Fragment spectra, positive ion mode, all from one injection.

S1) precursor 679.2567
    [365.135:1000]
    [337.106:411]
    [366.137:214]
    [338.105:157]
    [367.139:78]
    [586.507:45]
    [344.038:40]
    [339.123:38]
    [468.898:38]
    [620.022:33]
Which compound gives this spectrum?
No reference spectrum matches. Ranked ion formulas (unconfirmed): C33H43O15+ (score 0.37, explains 61%). Observed at 23 s.

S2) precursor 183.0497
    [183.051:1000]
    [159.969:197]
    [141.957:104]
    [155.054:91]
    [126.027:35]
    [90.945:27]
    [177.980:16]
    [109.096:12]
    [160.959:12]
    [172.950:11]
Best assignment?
Ion formula probably C6H7N4O3+. This scan alone may not settle the call. Observed at 31 s.

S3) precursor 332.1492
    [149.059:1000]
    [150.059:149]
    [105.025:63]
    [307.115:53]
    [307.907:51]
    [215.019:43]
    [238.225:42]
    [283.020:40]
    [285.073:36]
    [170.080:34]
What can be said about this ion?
Ion formula probably C18H22NO5+. Observed at 80 s.
Fragment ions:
m/z 149.059 C9H9O2+

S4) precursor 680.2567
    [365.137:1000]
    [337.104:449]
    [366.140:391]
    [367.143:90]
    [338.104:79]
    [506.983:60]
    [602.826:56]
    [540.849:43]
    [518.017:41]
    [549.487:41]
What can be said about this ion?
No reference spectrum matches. Ranked ion formulas (unconfirmed): C32H42NO15+ (score 0.12, explains 67%). Observed at 35 s.

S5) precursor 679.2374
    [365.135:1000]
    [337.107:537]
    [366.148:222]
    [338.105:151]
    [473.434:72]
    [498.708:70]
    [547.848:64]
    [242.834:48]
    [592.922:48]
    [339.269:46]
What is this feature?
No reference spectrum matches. Ranked ion formulas (unconfirmed): C36H39O13+ (score 0.24, explains 62%). Observed at 11 s.

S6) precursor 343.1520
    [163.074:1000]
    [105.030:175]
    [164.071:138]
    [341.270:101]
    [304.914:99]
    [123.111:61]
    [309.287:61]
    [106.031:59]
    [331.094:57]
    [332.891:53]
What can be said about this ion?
[M+H]+ of C20H22O5; best candidate, uncertain: Di(propylene glycol) dibenzoate, CC(COCC(C)OC(=O)c1ccccc1)OC(=O)c1ccccc1. Class: Benzene and substituted derivatives. This scan alone may not settle the call. Observed at 80 s.
Chance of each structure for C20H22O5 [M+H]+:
Di(propylene glycol) dibenzoate, CC(COCC(C)OC(=O)c1ccccc1)OC(=O)c1ccccc1 53%
2-(2-benzoyloxypropoxy)propyl benzoate, CC(COC(=O)c1ccccc1)OCC(C)OC(=O)c1ccccc1 18%
3-(3-benzoyloxypropoxy)propyl benzoate, O=C(OCCCOCCCOC(=O)c1ccccc1)c1ccccc1 6%
2-(1-benzoyloxypropan-2-yloxy)propyl benzoate, CC(COC(=O)c1ccccc1)OC(C)COC(=O)c1ccccc1 6%
none of these 17%
Fragment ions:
m/z 163.074 C10H11O2+

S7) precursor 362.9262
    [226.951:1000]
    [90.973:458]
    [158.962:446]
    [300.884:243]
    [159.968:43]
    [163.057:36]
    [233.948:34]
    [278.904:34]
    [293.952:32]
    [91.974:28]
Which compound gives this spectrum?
Likely inorganic or metal-containing ion. Observed at 13 s.

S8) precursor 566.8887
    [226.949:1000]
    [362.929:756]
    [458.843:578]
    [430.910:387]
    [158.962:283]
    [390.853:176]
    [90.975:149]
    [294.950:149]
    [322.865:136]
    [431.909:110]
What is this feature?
Likely inorganic or metal-containing ion. This scan alone may not settle the call. Observed at 13 s.

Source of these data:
Source: Homo sapiens
Mass spectrometer: maXis
Study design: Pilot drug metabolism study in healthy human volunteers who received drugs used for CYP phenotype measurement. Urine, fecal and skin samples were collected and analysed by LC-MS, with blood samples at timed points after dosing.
Run type: standard
Project: DrugMetabolism
Tags: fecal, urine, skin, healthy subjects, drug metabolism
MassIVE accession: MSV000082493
